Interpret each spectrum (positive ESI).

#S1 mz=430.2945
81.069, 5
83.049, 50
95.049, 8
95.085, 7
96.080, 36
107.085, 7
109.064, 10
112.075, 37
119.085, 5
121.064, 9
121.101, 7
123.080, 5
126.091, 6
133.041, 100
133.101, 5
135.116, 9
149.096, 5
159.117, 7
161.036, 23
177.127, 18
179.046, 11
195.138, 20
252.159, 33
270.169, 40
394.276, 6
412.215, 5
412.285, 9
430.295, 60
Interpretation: Best ion formula, uncertain: C26H40NO4+. A better scan would help confirm this. Confidence 0.88. RT = 7.2 min

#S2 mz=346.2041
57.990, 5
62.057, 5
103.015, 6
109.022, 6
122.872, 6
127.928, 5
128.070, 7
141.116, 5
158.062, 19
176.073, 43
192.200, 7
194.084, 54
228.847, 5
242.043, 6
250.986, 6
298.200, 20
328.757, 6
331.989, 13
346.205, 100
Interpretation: Neutral losses: CH4S to 298.200. Best ion formula, uncertain: C17H32NO4S+. A better scan would help confirm this. Confidence 0.85. RT = 7.3 min

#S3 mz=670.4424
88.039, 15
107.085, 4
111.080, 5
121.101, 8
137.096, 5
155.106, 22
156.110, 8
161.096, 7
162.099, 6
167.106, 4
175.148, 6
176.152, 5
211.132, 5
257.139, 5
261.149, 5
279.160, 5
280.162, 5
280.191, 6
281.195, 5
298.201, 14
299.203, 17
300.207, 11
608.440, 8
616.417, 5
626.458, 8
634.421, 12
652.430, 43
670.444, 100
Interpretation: Neutral losses: H2O to 652.430, 2 H2O to 634.421. Best ion formula, uncertain: C36H62NO10+. What was isolated is the M+2 isotope of that ion. Confidence 0.57. RT = 7.3 min

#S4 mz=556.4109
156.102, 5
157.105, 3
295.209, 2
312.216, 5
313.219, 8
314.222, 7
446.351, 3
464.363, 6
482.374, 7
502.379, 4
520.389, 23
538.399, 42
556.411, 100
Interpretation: Neutral losses: H2O to 538.399, 2 H2O to 520.389. Assigned ions: 538.399 C33H52N3O3+, 520.389 C33H50N3O2+, 314.222 C19H28N3O+. Best ion formula, uncertain: C33H54N3O4+. Confidence 0.59. RT = 7.4 min

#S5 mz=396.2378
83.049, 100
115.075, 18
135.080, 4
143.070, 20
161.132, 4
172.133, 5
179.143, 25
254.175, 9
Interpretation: Fragment formulas: 179.143 C12H19O+, 83.049 C5H7O+. Best ion formula, uncertain: C21H34NO6+. Confidence 0.53. RT = 7.4 min

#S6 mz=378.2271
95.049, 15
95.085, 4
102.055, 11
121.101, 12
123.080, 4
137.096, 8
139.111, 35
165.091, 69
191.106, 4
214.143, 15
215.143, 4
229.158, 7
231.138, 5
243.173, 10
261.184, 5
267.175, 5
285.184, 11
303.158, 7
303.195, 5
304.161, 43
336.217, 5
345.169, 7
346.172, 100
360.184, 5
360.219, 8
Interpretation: Composition C21H32NO5+; not identified further. A better scan would help confirm this. Confidence 0.94. RT = 7.4 min

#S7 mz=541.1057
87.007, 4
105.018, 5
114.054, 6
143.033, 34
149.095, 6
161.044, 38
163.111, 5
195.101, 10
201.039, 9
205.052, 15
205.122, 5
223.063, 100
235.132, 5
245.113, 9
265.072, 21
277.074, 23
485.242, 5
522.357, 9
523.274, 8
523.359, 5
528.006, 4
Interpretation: Fragments with one fitting formula: 163.111 C11H15O+, 161.044 C6H9O5+, 149.095 C10H13O+, 114.054 C5H8NO2+. Formula: undetermined. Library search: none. RT = 7.5 min

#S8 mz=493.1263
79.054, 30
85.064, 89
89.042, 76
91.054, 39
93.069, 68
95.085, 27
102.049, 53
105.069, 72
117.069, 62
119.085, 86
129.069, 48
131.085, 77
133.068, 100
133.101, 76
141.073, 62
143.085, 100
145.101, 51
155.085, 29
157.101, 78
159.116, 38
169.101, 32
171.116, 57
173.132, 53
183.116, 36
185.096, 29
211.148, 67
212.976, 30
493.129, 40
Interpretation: Fragments with one fitting formula: 157.101 C12H13+, 143.085 C11H11+, 133.101 C10H13+, 131.085 C10H11+, 119.085 C9H11+, 105.069 C8H9+, 93.069 C7H9+, 85.064 C5H9O+. Ranked ion formulas (unconfirmed): C22H25N2O9S+ (score 0.11, explains 100%). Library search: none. RT = 7.5 min

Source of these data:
Source given for the study: environmental samples
Instrument: LTQ Orbitrap Elite
Study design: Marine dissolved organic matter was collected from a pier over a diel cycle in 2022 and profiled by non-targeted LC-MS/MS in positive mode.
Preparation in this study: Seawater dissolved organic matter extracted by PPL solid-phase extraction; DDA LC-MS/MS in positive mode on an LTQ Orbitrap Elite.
Setting: coastal pier, diel sampling
Method: positive mode DDA LC-MS/MS, LTQ Orbitrap Elite
Extract: PPL solid-phase extraction
Material: seawater dissolved organic matter
Data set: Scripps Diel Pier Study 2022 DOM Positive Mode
